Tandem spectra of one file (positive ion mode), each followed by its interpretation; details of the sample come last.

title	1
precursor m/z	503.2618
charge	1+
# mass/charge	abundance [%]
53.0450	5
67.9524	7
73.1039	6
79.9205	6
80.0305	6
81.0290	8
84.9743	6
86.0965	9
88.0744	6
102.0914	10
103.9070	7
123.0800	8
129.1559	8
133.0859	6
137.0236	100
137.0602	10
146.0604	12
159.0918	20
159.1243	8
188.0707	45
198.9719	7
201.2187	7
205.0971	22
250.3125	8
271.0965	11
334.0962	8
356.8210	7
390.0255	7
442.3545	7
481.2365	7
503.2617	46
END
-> Ion C26H40NaO8+, likely [M+Na]+ of C26H40O8; structure open. Another ion of the same compound would help confirm this. Confidence 0.77. RT 3.5 min.
Annotated peaks: 123.0800 C8H11O+; 133.0859 C6H13O3+; 137.0236 C7H5O3+; 137.0602 C8H9O2+; 271.0965 C16H15O4+; 503.2617 C26H40NaO8+ (precursor)

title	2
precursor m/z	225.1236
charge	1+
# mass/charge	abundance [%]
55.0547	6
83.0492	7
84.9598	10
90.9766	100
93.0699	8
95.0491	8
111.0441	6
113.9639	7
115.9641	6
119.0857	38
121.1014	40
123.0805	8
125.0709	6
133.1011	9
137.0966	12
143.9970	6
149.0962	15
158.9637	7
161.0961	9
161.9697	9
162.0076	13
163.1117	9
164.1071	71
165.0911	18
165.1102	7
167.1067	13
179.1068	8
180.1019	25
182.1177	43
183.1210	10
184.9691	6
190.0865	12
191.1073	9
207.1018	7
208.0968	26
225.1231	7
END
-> Tentative composition C11H17N2O3+. Confidence 0.69. RT 2.7 min.
Annotated peaks: 55.0547 C4H7+ (C7H10N2O3 lost); 83.0492 C5H7O+ (C6H10N2O2 lost); 93.0699 C7H9+ (C4H8N2O3 lost); 95.0491 C6H7O+ (C5H10N2O2 lost); 111.0441 C6H7O2+ (C5H10N2O lost); 119.0857 C9H11+ (C2H6N2O3 lost); 121.1014 C9H13+ (C2H4N2O3 lost); 123.0805 C8H11O+ (C3H6N2O2 lost); 125.0709 C6H9N2O+ (C5H8O2 lost); 133.1011 C10H13+ (CH4N2O3 lost); 137.0966 C9H13O+ (C2H4N2O2 lost); 149.0962 C10H13O+ (CH4N2O2 lost); 164.1071 C10H14NO+ (CH3NO2 lost); 165.0911 C10H13O2+ (CH4N2O lost); 167.1067 C10H15O2+ (CH2N2O lost); 180.1019 C10H14NO2+ (CH3NO lost); 182.1177 C10H16NO2+ (HNCO lost); 190.0865 C11H12NO2+ (H2O + NH3 lost); 208.0968 C11H14NO3+ (NH3 lost); 225.1231 C11H17N2O3+ (precursor)

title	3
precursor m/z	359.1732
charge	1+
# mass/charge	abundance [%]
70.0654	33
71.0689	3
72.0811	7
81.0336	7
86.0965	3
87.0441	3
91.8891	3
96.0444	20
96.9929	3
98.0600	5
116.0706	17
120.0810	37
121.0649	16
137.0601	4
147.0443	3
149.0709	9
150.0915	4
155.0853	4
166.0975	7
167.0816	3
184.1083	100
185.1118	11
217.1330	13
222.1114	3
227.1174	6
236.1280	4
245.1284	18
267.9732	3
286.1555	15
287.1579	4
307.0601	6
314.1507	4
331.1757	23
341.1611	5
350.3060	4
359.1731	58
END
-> Low-mass fragments fit 166.0975 C8H12N3O+, 121.0649 C8H9O+, 120.0810 C8H10N+, 116.0706 C5H10NO2+, 96.0444 C5H6NO+, 81.0336 C5H5O+, 72.0811 C4H10N+, 70.0654 C4H8N+. Often a marker: 120.0810 (phenylalanine immonium), 70.0654 (proline immonium); isomers are possible. Formula: undetermined. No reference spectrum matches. RT 2.6 min.

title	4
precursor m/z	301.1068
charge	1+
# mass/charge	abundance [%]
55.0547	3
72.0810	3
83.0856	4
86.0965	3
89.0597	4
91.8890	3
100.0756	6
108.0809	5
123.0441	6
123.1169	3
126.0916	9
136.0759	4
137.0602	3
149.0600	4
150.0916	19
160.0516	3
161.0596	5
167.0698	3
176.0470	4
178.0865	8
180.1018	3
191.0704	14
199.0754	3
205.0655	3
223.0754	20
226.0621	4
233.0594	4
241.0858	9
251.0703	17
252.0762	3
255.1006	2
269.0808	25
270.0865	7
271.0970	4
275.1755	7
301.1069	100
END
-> Losses from the precursor: CH2O to 271.0970, CH4O to 269.0808, C2H4O2 to 241.0858. Low-mass fragments fit 150.0916 C9H12NO+, 137.0602 C8H9O2+, 136.0759 C8H10NO+, 126.0916 C7H12NO+, 123.0441 C7H7O2+, 108.0809 C7H10N+, 100.0756 C5H10NO+, 89.0597 C4H9O2+, 86.0965 C5H12N+, 83.0856 C6H11+, 72.0810 C4H10N+, 55.0547 C4H7+. Often a marker: 136.0759 (tyrosine immonium), 89.0597 (polyethylene glycol unit); isomers are possible. Formula: undetermined. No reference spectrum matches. RT 3.3 min.

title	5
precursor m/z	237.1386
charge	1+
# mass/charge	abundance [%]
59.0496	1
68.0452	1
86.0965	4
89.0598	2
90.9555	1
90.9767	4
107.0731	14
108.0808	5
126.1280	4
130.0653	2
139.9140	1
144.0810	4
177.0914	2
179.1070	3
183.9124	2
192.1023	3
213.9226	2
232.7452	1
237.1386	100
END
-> Ion C16H17N2+, likely [M+H]+ of C16H16N2; structure open. RT 2.7 min.

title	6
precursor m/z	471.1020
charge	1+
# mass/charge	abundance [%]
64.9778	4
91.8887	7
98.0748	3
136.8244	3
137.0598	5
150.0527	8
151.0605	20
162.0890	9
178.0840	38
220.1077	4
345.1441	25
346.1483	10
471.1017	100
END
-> Low-mass fragments fit 151.0605 C5H11O5+. Formula candidates: C21H24N2NaO5S2+, score 0.30. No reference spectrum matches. RT 3.5 min.

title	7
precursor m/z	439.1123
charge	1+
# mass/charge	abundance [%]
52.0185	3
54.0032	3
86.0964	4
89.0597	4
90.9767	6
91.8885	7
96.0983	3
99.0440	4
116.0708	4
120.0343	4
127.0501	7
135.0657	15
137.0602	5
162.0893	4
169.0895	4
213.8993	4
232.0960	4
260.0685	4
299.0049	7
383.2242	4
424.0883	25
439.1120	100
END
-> Ion C21H24N2NaO3S2+, likely [M+Na]+ of C21H24N2O3S2; structure open. Likely class: Benzothiazines. Another ion of the same compound would help confirm this. Confidence 0.90. RT 3.4 min.
Annotated peaks: 52.0185 C3H2N+; 86.0964 C5H12N+; 99.0440 C5H7O2+; 116.0708 C5H10NO2+; 127.0501 C5H7N2O2+; 137.0602 C8H9O2+; 162.0893 C8H13NNaO+; 260.0685 C15H11NNaO2+ (C6H13NOS2 lost); 299.0049 C13H10NNaO2S2+•; 424.0883 C20H21N2NaO3S2+•; 439.1120 C21H24N2NaO3S2+ (precursor)

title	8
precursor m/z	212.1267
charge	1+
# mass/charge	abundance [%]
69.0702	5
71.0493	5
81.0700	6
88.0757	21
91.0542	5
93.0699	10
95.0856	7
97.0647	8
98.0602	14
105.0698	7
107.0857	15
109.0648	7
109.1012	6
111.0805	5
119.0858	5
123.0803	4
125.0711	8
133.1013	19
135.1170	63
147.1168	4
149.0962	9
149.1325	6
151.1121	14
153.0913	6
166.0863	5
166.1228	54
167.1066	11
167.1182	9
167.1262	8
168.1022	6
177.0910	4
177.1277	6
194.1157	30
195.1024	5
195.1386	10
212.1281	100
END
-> Losses from the precursor: H2O to 194.1157. Low-mass fragments fit 167.1182 C9H15N2O+, 166.1228 C10H16NO+, 151.1121 C10H15O+, 149.1325 C11H17+, 149.0962 C10H13O+, 147.1168 C11H15+, 135.1170 C10H15+, 133.1013 C10H13+, 123.0803 C8H11O+, 119.0858 C9H11+, 111.0805 C7H11O+, 109.1012 C8H13+, 109.0648 C7H9O+, 107.0857 C8H11+, 105.0698 C8H9+, 98.0602 C5H8NO+, 97.0647 C6H9O+, 95.0856 C7H11+, 93.0699 C7H9+, 91.0542 C7H7+, 88.0757 C4H10NO+, 81.0700 C6H9+, 71.0493 C4H7O+, 69.0702 C5H9+. Formula: undetermined. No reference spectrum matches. RT 2.6 min.

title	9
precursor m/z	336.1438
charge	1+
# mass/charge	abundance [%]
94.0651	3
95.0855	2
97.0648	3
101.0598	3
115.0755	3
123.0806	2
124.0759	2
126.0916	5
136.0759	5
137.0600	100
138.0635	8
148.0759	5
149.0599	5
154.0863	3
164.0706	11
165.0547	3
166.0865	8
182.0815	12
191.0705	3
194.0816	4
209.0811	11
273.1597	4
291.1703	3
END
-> Ion C17H22NO6+, likely [M+H]+ of C17H21NO6; structure open. Confidence 0.85. RT 2.9 min.
Annotated peaks: 126.0916 C7H12NO+; 136.0759 C8H10NO+; 137.0600 C8H9O2+ (C9H13NO4 lost); 148.0759 C9H10NO+ (C8H12O5 lost); 149.0599 C9H9O2+ (C8H13NO4 lost); 164.0706 C9H10NO2+ (C8H12O4 lost); 166.0865 C9H12NO2+ (C8H10O4 lost); 182.0815 C9H12NO3+ (C8H10O3 lost); 194.0816 C10H12NO3+ (C7H10O3 lost); 209.0811 C11H13O4+ (C6H9NO2 lost)

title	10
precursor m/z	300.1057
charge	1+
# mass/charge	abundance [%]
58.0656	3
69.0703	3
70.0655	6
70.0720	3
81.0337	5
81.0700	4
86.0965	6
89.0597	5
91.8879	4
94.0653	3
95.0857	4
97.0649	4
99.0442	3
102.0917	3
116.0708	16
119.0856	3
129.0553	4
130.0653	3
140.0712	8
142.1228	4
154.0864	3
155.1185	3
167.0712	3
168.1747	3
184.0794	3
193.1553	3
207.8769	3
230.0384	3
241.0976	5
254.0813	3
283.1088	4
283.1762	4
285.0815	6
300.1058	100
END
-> Low-mass fragments fit 154.0864 C8H12NO2+, 142.1228 C8H16NO+, 140.0712 C7H10NO2+, 130.0653 C9H8N+, 129.0553 C6H9O3+, 119.0856 C9H11+, 116.0708 C5H10NO2+, 102.0917 C5H12NO+, 99.0442 C5H7O2+, 97.0649 C6H9O+, 95.0857 C7H11+, 94.0653 C6H8N+, 89.0597 C4H9O2+, 86.0965 C5H12N+, 81.0700 C6H9+, 81.0337 C5H5O+, 70.0655 C4H8N+, 69.0703 C5H9+, 58.0656 C3H8N+. Often a marker: 130.0653 (indole methylene), 89.0597 (polyethylene glycol unit), 86.0965 (leucine or isoleucine immonium); isomers are possible. Formula candidates: C11H19NNaO7+, score 0.30; C17H18NO2S+, score 0.17. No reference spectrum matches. RT 2.7 min.

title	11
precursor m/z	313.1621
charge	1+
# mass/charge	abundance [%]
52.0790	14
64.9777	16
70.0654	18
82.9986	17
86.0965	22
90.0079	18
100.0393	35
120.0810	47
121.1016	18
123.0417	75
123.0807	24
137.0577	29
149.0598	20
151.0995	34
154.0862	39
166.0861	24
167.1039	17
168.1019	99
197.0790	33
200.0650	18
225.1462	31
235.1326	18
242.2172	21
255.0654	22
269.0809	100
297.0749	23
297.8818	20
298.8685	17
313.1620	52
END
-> Losses from the precursor: C6H10O4 to 167.1039. Low-mass fragments fit 154.0862 C8H12NO2+, 123.0807 C8H11O+, 121.1016 C9H13+, 120.0810 C8H10N+, 100.0393 C4H6NO2+, 86.0965 C5H12N+, 70.0654 C4H8N+. Often a marker: 120.0810 (phenylalanine immonium), 86.0965 (leucine or isoleucine immonium), 70.0654 (proline immonium); isomers are possible. Formula: undetermined. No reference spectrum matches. RT 3.5 min.

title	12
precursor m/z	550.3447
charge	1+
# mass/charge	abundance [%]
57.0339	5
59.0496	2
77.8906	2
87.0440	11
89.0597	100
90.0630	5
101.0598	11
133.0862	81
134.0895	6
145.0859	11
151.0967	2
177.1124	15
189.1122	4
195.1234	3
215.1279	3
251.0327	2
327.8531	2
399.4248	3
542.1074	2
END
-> [M+NH4]+ of C23H48O13; a weak lead is OCCOCCOCCOCC(COCCOCCO)(COCCOCCO)COCCOCCO or something close to it. Confidence 0.51. RT 2.6 min.
Annotated peaks: 57.0339 C3H5O+; 87.0440 C4H7O2+; 89.0597 C4H9O2+; 101.0598 C5H9O2+; 133.0862 C6H13O3+; 145.0859 C7H13O3+; 177.1124 C8H17O4+

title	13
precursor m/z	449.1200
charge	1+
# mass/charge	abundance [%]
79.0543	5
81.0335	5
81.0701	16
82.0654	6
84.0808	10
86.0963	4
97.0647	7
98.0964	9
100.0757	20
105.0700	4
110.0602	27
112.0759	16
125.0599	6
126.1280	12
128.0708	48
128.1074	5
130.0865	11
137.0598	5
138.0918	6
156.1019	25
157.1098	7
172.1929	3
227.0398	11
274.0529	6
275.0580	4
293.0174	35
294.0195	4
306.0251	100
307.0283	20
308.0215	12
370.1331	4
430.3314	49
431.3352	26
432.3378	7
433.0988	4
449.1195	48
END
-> Tentative composition C21H25N2O5S2+. This scan alone may not settle the call. Confidence 0.67. RT 3.5 min.
Annotated peaks: 79.0543 C6H7+; 81.0335 C5H5O+; 81.0701 C6H9+; 82.0654 C5H8N+; 84.0808 C5H10N+; 97.0647 C6H9O+; 98.0964 C6H12N+; 100.0757 C5H10NO+; 105.0700 C8H9+; 110.0602 C6H8NO+; 112.0759 C6H10NO+; 125.0599 C7H9O2+; 126.1280 C8H16N+; 128.0708 C6H10NO2+; 128.1074 C7H14NO+; 130.0865 C6H12NO2+; 137.0598 C8H9O2+; 138.0918 C8H12NO+; 156.1019 C8H14NO2+; 227.0398 C13H9NOS+•; 274.0529 C14H12NO3S+ (C7H13NO2S lost); 293.0174 C13H11NO3S2+•; 306.0251 C14H12NO3S2+ (C7H13NO2 lost); 449.1195 C21H25N2O5S2+ (precursor)
Candidates for C21H24N2O5S2 [M+H]+, with the chance of each: 0.17 CN1C(=O)CCCC1CCN1c2ccccc2S(=O)(=O)c2ccc(S(C)(=O)=O)cc21; 0.83 other

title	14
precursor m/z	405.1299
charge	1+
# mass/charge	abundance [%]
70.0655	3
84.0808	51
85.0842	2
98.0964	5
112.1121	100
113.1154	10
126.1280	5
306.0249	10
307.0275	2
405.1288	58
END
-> Ion C20H25N2O3S2+, likely [M+H]+ of C20H24N2O3S2; structure open. Confidence 0.73. RT 3.1 min.
Annotated peaks: 84.0808 C5H10N+; 98.0964 C6H12N+; 112.1121 C7H14N+; 126.1280 C8H16N+; 306.0249 C14H12NO3S2+ (C6H13N lost); 405.1288 C20H25N2O3S2+ (precursor)
Candidates for C20H24N2O3S2 [M+H]+, with the chance of each: 0.12 CS(=O)(=O)c1ccc2c(c1)N(CCC1CCCCN1)c1ccccc1S2=O; 0.07 CS(=O)(=O)c1ccc2c(c1)N(CCC1CCCCN1)c1c(O)cccc1S2 (in silico); 0.03 CS(=O)c1ccc2c(c1)N(CCC1CCCCN1)c1cccc(O)c1S2=O (in silico); 0.78 other

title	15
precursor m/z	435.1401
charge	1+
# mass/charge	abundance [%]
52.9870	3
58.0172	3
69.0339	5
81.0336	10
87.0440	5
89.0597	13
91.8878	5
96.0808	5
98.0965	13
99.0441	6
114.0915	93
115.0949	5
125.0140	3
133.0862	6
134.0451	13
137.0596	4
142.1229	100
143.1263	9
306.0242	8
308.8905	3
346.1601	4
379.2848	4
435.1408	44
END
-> Tentative composition C21H27N2O4S2+. Confidence 0.53. RT 2.9 min.
Annotated peaks: 69.0339 C4H5O+; 81.0336 C5H5O+; 87.0440 C4H7O2+; 96.0808 C6H10N+; 98.0965 C6H12N+; 99.0441 C5H7O2+; 114.0915 C6H12NO+; 134.0451 C4H8NO4+; 137.0596 C8H9O2+; 142.1229 C8H16NO+; 435.1408 C21H27N2O4S2+ (precursor)
Candidates for C21H26N2O4S2 [M+H]+, with the chance of each: 0.20 CN1CC(O)CCC1CCN1c2ccccc2S(=O)c2cc(O)c(S(C)=O)cc21 (in silico); 0.80 other

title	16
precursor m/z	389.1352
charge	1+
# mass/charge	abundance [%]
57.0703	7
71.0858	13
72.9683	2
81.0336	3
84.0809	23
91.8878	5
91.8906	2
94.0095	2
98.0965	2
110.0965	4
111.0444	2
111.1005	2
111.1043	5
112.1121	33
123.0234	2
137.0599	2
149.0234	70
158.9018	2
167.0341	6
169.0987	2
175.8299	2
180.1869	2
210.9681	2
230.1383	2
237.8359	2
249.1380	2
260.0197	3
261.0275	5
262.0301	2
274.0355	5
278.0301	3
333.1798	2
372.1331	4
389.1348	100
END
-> Low-mass fragments fit 112.1121 C7H14N+, 110.0965 C7H12N+, 84.0809 C5H10N+, 71.0858 C5H11+, 57.0703 C4H9+. Often a marker: 84.0809 (lysine or pipecolate immonium); isomers are possible. Formula candidates: C19H21N2O7+, score 0.21. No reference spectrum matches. RT 3.1 min.

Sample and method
Organism: Homo sapiens
Acquired on: Q Exactive
Run details: clinical group: schizophrenia; method: positive mode, Q Exactive; material: stool
Data set: Schizophrenia and aging study
Keywords: Metabolomics, Stool, LC/MS
